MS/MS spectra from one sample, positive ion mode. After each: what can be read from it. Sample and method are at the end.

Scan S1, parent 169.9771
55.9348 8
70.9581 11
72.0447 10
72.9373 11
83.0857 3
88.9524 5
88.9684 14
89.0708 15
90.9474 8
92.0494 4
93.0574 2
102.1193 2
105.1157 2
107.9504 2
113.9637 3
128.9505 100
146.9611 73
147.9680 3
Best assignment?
Likely inorganic or metal-containing ion. Estimated probability 0.80. Retention 338 s.

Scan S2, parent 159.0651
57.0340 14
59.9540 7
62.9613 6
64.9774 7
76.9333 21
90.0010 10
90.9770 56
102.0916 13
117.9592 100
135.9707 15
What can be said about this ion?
Likely inorganic or metal-containing ion. Estimated probability 0.80. Retention 344 s.

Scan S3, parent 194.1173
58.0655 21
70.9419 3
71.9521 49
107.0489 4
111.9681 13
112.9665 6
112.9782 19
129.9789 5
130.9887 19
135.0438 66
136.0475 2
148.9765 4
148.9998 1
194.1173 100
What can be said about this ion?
C11H16NO2+; most likely C11H16NO2 as [M]+. No structure assigned. Retention 346 s.

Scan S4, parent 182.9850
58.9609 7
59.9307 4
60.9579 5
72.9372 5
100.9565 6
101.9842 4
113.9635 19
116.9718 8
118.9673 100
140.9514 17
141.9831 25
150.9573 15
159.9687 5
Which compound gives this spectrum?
Likely inorganic or metal-containing ion. Estimated probability 0.80. Retention 348 s.

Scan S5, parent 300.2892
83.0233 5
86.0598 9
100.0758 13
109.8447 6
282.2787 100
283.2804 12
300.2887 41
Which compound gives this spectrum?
A weak lead: SPB 18:1;O2, C18H37NO2, [M+H]+. Estimated probability 0.58. Retention 355 s.
Peaks: 86.0598 = C4H8NO+; 100.0758 = C5H10NO+; 282.2787 = C18H36NO+ (loss of H2O); 300.2887 = C18H38NO2+ precursor

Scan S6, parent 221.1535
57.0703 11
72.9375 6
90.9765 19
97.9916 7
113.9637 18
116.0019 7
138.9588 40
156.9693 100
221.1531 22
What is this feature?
Tentative composition C14H21O2+. Another ion of the same compound would help confirm this. Much of the strong signal is not assigned to this ion. Retention 367 s.

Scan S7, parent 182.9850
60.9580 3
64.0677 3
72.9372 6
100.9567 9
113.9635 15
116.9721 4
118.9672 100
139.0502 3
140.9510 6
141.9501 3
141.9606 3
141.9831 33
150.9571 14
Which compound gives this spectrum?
Likely inorganic or metal-containing ion. Estimated probability 0.80. Retention 369 s.

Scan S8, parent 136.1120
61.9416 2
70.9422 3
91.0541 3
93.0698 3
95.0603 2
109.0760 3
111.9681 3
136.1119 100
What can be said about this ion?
The ion is C9H14N+. Retention 369 s.

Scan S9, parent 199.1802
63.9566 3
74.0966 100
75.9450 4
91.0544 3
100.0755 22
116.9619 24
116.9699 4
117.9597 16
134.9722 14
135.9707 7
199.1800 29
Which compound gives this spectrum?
C11H23N2O+; most likely C11H22N2O as [M+H]+. No structure assigned. This scan alone may not settle the call. Estimated probability 0.85. Retention 372 s.
Possible structures for C11H22N2O [M+H]+ (probability): 3-cyclohexyl-1,1-diethylurea, CCN(CC)C(=O)NC1CCCCC1 (0.31); other (0.69)
Peaks: 74.0966 = C4H12N+ (loss of C7H11NO); 100.0755 = C5H10NO+ (loss of C6H13N); 199.1800 = C11H23N2O+ precursor

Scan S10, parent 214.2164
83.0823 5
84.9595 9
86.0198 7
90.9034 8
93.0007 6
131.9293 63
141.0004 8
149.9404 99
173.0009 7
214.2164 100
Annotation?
Likely inorganic or metal-containing ion. Estimated probability 0.80. Retention 374 s.

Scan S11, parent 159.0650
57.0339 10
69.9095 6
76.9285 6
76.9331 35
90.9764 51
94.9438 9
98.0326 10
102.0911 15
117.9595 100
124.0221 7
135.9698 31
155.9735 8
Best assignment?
Likely inorganic or metal-containing ion. Estimated probability 0.80. Retention 375 s.

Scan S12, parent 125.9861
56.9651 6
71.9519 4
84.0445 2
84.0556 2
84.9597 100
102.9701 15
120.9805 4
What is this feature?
Reads as calcium adduct ion (CaC3H4NO2+). Estimated probability 0.65. Retention 377 s.

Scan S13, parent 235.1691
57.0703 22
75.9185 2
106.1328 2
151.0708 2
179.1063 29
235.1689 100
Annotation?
C15H23O2+; most likely C15H22O2 as [M+H]+. No structure assigned. Estimated probability 0.82. Retention 377 s.
Possible structures for C15H22O2 [M+H]+ (probability): 3,5-Ditert-butyl-4-hydroxybenzaldehyde, CC(C)(C)c1cc(C=O)cc(C(C)(C)C)c1O (0.26); 3,5-Di-tert-butylsalicylaldehyde, CC(C)(C)c1cc(C=O)c(O)c(C(C)(C)C)c1 (0.07); other (0.67)
Peaks: 57.0703 = C4H9+ (loss of C11H14O2); 179.1063 = C11H15O2+ (loss of C4H8); 235.1689 = C15H23O2+ precursor

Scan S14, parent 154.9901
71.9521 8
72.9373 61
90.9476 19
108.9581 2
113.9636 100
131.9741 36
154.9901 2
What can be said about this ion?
Likely inorganic or metal-containing ion. Estimated probability 0.80. Retention 378 s.

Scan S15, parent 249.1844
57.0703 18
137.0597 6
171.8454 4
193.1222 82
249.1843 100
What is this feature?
[M+H]+ of C16H24O2, probably 3',5'-Bis(tert-butyl)-4'-hydroxyacetophenone, CC(=O)c1cc(C(C)(C)C)c(O)c(C(C)(C)C)c1. Estimated probability 0.76. Retention 379 s.
Possible structures for C16H24O2 [M+H]+ (probability): 3',5'-Bis(tert-butyl)-4'-hydroxyacetophenone, CC(=O)c1cc(C(C)(C)C)c(O)c(C(C)(C)C)c1 (0.76); 1-(3,5-ditert-butyl-2-hydroxyphenyl)ethanone, CC(=O)c1cc(C(C)(C)C)cc(C(C)(C)C)c1O (0.03); 7-tert-butyl-2,2,8-trimethyl-3,4-dihydrochromen-6-ol, Cc1c2c(cc(O)c1C(C)(C)C)CCC(C)(C)O2 (0.03); other (0.18)
Peaks: 57.0703 = C4H9+ (loss of C12H16O2); 137.0597 = C8H9O2+ (loss of C8H16); 193.1222 = C12H17O2+ (loss of C4H8); 249.1843 = C16H25O2+ precursor

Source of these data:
Instrument: Q Exactive
Method: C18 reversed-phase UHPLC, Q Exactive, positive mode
Run type: blank
Study: SEED - Rat Cecum
Repository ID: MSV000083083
